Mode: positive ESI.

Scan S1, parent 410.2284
365.170   999 "C18H25N2O6+ loss of C2H7N"; 259.107   478; 155.070   436
366.174   214; 213.102   175 "C13H13N2O+"; 149.073   106 "C8H9N2O+"
260.111   88; 215.121   85; 193.097   84 "C10H13N2O2+"
241.097   82; 111.044   81 "C6H7O2+"; 89.060   80 "C4H9O2+"
173.081   73 "C8H13O4+"; 321.145   72 "C16H21N2O5+ loss of C4H11NO"; 175.050   70 "C9H7N2O2+"
114.092   65 "C6H12NO+"; 217.107   61 "C10H17O5+"; 347.160   60 "C18H23N2O5+ loss of C2H9NO"
231.112   56 "C13H15N2O2+"; 303.133   55; 277.159   50
158.117   42 "C8H16NO2+"; 156.073   35; 103.076   35
365.107   34; 123.093   32; 259.083   31
133.088   28; 87.045   27; 233.131   27
237.127   25; 214.109   25; 83.051   25
129.056   23; 367.182   20; 277.124   17
ID: Ion formula probably C20H32N3O6+. (p = 0.53). It comes off at 3.0 min.

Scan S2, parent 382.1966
365.170   999 "C18H25N2O6+ loss of NH3"; 155.070   656; 259.107   584
366.174   264; 213.102   218; 193.097   182 "C10H13N2O2+"
158.117   153 "C8H16NO2+"; 114.091   150 "C6H12NO+"; 111.044   145 "C6H7O2+"
149.071   133 "C8H9N2O+"; 173.081   118 "C8H13O4+"; 260.111   114
241.097   108; 175.050   107 "C9H7N2O2+"; 217.107   104 "C10H17O5+"
215.118   101 "C13H15N2O+"; 231.113   90 "C13H15N2O2+"; 87.045   84 "C4H7O2+"
347.160   80 "C18H23N2O5+ loss of H2O + NH3"; 321.144   79 "C16H21N2O5+ loss of C2H7NO"; 303.133   77 "C16H19N2O4+ loss of C2H9NO2"
277.154   76 "C15H21N2O3+"; 156.074   67; 83.050   64 "C5H7O+"
214.105   49; 129.055   48 "C6H9O3+"; 133.086   40 "C6H13O3+"
233.128   35; 89.060   31; 167.081   31
367.177   30; 127.075   27; 242.100   26
101.060   26; 123.092   23; 304.136   22
ID: Ion formula probably C18H28N3O6+. This scan alone may not settle the call. (p = 0.72). It comes off at 3.0 min.

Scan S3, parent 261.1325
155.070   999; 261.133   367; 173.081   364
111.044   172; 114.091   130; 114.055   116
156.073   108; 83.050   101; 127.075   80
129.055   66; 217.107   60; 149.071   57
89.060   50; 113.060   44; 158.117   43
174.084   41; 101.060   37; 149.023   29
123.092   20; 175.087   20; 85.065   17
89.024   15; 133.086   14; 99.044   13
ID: Likely magnesium adduct ion: MgC12H19N3O2+. (p = 0.65). It comes off at 3.0 min.

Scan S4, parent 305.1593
155.070   999; 173.081   447 "C8H13O4+"; 111.044   207 "C6H7O2+"
217.107   190 "C10H17O5+ loss of C4H8O2"; 305.159   152 "C14H25O7+ (precursor)"; 156.073   112
83.050   92 "C5H7O+"; 127.075   67 "C7H11O2+"; 89.060   55 "C4H9O2+"
261.133   51 "C12H21O6+ loss of C2H4O"; 174.084   48; 129.055   45 "C6H9O3+"
101.060   41 "C5H9O2+"; 218.110   29; 113.060   28
137.060   21; 83.086   20; 199.096   19
133.086   18; 89.024   17; 112.048   15
85.065   11
ID: C14H25O7+; most likely C14H24O7 as [M+H]+. No structure assigned. (p = 0.87). It comes off at 3.0 min.
Structure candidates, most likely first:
- 1,4,7,10,13-pentaoxacyclononadecane-14,19-dione, O=C1CCCCC(=O)OCCOCCOCCOCCO1 as [M+H]+: 37%
- bis[2-(2-hydroxyethoxy)ethyl] hexanedioate, O=C(CCCCC(=O)OCCOCCO)OCCOCCO as [M+H-H2O]+: 8%
- none of these: 55%

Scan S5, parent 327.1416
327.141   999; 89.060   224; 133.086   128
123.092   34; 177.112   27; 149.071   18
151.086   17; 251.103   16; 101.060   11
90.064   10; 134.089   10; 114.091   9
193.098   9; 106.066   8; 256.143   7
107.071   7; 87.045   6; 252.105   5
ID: Candidate ion formulas, none certain: C11H23N2O9+ 0.16. Low-mass fragments fit 89.060 C4H9O2+. Commonly read as 89.060 (polyethylene glycol unit), though other structures fit. It comes off at 3.1 min.

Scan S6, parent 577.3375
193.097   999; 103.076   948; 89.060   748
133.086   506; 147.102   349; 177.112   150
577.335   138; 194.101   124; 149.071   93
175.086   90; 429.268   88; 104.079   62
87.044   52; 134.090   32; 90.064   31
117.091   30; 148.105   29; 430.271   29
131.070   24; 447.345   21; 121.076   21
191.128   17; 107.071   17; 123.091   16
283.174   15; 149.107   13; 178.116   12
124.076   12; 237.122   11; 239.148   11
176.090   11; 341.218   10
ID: Low-mass fragments fit 89.060 C4H9O2+, 87.044 C4H7O2+. Commonly read as 89.060 (polyethylene glycol unit), though other structures fit. It comes off at 3.0 min.

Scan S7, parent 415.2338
123.092   999 "C7H11N2+"; 315.145   739 "C16H19N4O3+"; 167.081   590 "C8H11N2O2+"
149.071   357 "C8H9N2O+"; 316.148   162; 83.086   111 "C6H11+"
124.095   84; 168.085   60; 297.134   54 "C16H17N4O2+"
370.223   54; 397.223   49 "C22H29N4O3+ loss of H2O"; 106.065   38
150.074   32; 108.068   29; 103.076   27
89.060   26; 100.076   25; 248.139   19
158.118   18; 398.225   17; 114.092   17
133.086   16; 317.150   15; 121.076   13
371.226   13; 222.160   12; 124.076   11
298.138   11; 271.154   10
ID: Ion formula probably C22H31N4O4+. (p = 0.78). It comes off at 3.0 min.

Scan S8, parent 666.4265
89.060   999 "C4H9O2+"; 103.076   975 "C5H11O2+"; 133.086   579 "C6H13O3+"
147.101   338 "C7H15O3+"; 177.112   163 "C8H17O4+"; 87.045   148 "C4H7O2+"
104.079   69; 117.091   58 "C6H13O2+"; 134.089   49
193.097   48; 131.070   46 "C6H11O3+"; 90.064   40
148.105   34; 175.097   30; 447.346   29
666.419   26; 649.396   25; 107.070   19
221.138   10
ID: [M+NH4]+ of C29H60O15, probably COCCOCCOCCOCCOCCOCCOCCOCCOCCOCCOCCOCCOCCOCCO. Class: Organooxygen compounds. (p = 0.72). It comes off at 3.0 min.
Structure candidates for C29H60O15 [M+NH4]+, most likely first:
- COCCOCCOCCOCCOCCOCCOCCOCCOCCOCCOCCOCCOCCOCCO: 72%
- none of these: 28%

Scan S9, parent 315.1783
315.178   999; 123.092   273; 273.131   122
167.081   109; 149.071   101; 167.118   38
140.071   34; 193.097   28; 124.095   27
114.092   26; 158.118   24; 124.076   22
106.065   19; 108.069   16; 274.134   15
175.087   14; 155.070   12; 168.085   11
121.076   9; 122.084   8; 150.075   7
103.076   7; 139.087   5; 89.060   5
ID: Ion formula C14H28NaO6+; adduct and structure open. Another ion of the same compound would help confirm this. It comes off at 3.0 min.

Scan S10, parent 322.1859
305.159   999 "C14H25O7+ loss of NH3"; 155.070   978; 173.081   649 "C8H13O4+"
217.107   385 "C10H17O5+"; 306.162   194; 111.044   175 "C6H7O2+"
261.133   111 "C12H21O6+ loss of C2H7NO"; 156.073   107; 89.060   63 "C4H9O2+"
174.084   61; 83.050   51 "C5H7O+"; 218.110   49
129.055   43 "C6H9O3+"; 127.075   34; 101.060   34
199.096   29; 133.086   24; 83.086   20
262.136   19; 307.165   18; 137.060   16
113.060   15; 322.187   14 "C14H28NO7+ (precursor)"; 112.048   14
85.065   11
ID: Tentatively 1,4,7,10,13-pentaoxacyclononadecane-14,19-dione, O=C1CCCCC(=O)OCCOCCOCCOCCO1 (C14H24O7, [M+NH4]+). (p = 0.53). It comes off at 3.0 min.
Structure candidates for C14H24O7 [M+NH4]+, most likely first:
- 1,4,7,10,13-pentaoxacyclononadecane-14,19-dione, O=C1CCCCC(=O)OCCOCCOCCOCCO1: 53%
- none of these: 47%

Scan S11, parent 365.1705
155.070   999; 259.107   720 "C14H15N2O3+"; 365.170   462 "C18H25N2O6+ (precursor)"
213.102   410 "C13H13N2O+"; 193.097   238 "C10H13N2O2+"; 175.050   235 "C9H7N2O2+"
111.044   210 "C6H7O2+"; 149.071   195 "C8H9N2O+"; 215.118   190 "C13H15N2O+"
241.097   181; 231.112   170 "C13H15N2O2+"; 260.111   146
173.081   117 "C8H13O4+"; 303.134   108 "C16H19N2O4+ loss of C2H6O2"; 156.073   104
83.050   102 "C5H7O+"; 277.154   99 "C15H21N2O3+ loss of C3H4O3"; 217.107   84 "C10H17O5+"
321.144   81 "C16H21N2O5+ loss of C2H4O"; 347.160   75 "C18H23N2O5+ loss of H2O"; 214.105   74
233.128   57 "C13H17N2O2+"; 127.075   56 "C7H11O2+"; 167.081   48 "C8H11N2O2+"
129.055   40 "C6H9O3+"; 242.100   37; 232.116   33
163.028   32; 191.023   32; 194.100   32
216.121   32; 304.137   26; 176.054   25
113.060   25; 137.060   24; 285.122   24
ID: C18H25N2O6+; most likely C18H24N2O6 as [M+H]+. No structure assigned. (p = 0.89). It comes off at 3.0 min.

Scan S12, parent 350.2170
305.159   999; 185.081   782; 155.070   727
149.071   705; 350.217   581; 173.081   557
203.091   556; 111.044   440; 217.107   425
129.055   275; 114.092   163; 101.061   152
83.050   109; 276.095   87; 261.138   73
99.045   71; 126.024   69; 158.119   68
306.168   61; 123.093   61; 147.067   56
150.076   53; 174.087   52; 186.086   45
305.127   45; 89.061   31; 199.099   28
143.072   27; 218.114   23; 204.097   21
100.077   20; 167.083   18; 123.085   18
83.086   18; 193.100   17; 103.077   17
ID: Candidate ion formulas, none certain: C16H32NO7+ 0.52. Assuming C16H32NO7+: fragment formulas: 305.159 C14H25O7+, 217.107 C10H17O5+, 203.091 C9H15O5+, 185.081 C9H13O4+, 173.081 C8H13O4+, 158.119 C8H16NO2+, 147.067 C6H11O4+, 129.055 C6H9O3+, 111.044 C6H7O2+, 101.061 C5H9O2+, 99.045 C5H7O2+, 83.050 C5H7O+. Neutral losses: C2H7N to 305.159. It comes off at 3.0 min.

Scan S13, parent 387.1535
387.157   999 "C18H24N2NaO6+ (precursor)"; 155.070   24; 219.076   20
89.060   15 "C4H9O2+"; 123.092   15 "C7H11N2+"; 237.086   12
158.117   11 "C8H16NO2+"; 193.097   10; 149.071   10 "C8H9N2O+"
114.092   10 "C6H12NO+"; 133.086   9 "C6H13O3+"; 195.123   8 "C8H19O5+"
173.081   7 "C8H13O4+"; 343.163   6 "C17H24N2NaO4+ loss of CO2"; 217.107   5
ID: C18H24N2NaO6+; most likely C18H24N2O6 as [M+Na]+. No structure assigned. Another ion of the same compound would help confirm this. (p = 0.83). It comes off at 3.0 min.

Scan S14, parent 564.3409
103.076   999 "C5H11O2+"; 147.047   395 "C6H11O2S+"; 147.101   291 "C7H15O3+"
191.073   199 "C8H15O3S+"; 95.016   145 "C2H7O2S+"; 235.099   86
104.079   61; 165.058   57 "C6H13O3S+"; 121.032   53 "C4H9O2S+"
89.060   44 "C4H9O2+"; 135.047   37; 117.091   37
77.006   33; 179.073   33; 145.068   32
148.048   32; 133.086   30; 189.094   28
87.045   28; 192.076   27; 109.032   27
115.076   24; 148.105   23; 159.101   20
529.301   15; 279.126   15; 447.346   14
236.101   13; 233.120   11
ID: Ion formula probably C24H54NO11S+. (p = 0.86). It comes off at 3.0 min.

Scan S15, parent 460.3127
103.076   999 "C5H11O2+"; 123.092   712; 147.101   408 "C7H15O3+"
114.091   253; 149.071   231; 158.118   152 "C8H16NO2+"
89.061   133 "C4H9O2+"; 271.155   114; 193.100   96 "C15H13+"
460.312   95 "C20H46NO10+ (precursor)"; 359.170   93; 133.086   86 "C6H13O3+"
297.134   76; 104.079   62; 360.181   62
167.120   59; 155.072   49; 217.110   48
167.084   46; 314.168   39; 313.171   37
106.067   36; 194.103   35; 175.089   35
165.114   33; 108.070   30; 165.103   27
166.099   26; 117.092   25; 419.224   17
87.045   16; 253.167   15; 173.083   15
149.109   14; 192.078   12; 111.045   12
ID: Ion formula probably C20H46NO10+. (p = 0.88). It comes off at 3.0 min.

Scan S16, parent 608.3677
103.076   999 "C5H11O2+"; 147.047   419 "C6H11O2S+"; 147.101   316 "C7H15O3+"
191.073   201 "C8H15O3S+"; 95.016   149 "C2H7O2S+"; 235.099   93
165.058   62 "C6H13O3S+"; 104.079   58; 89.060   57 "C4H9O2+"
121.032   54 "C4H9O2S+"; 117.091   48 "C6H13O2+"; 135.047   38
87.045   36; 148.048   34; 133.086   34
77.006   31; 145.068   29; 115.075   27
179.073   27; 189.094   25; 109.032   25
355.136   24; 192.076   24; 148.105   23
114.092   20; 159.102   17; 447.347   16
279.125   13; 236.101   12; 297.135   11
161.117   10
ID: Ion formula probably C26H58NO12S+. (p = 0.85). It comes off at 3.1 min.

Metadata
Sample origin: Homo sapiens
Acquired on: Q Exactive
Study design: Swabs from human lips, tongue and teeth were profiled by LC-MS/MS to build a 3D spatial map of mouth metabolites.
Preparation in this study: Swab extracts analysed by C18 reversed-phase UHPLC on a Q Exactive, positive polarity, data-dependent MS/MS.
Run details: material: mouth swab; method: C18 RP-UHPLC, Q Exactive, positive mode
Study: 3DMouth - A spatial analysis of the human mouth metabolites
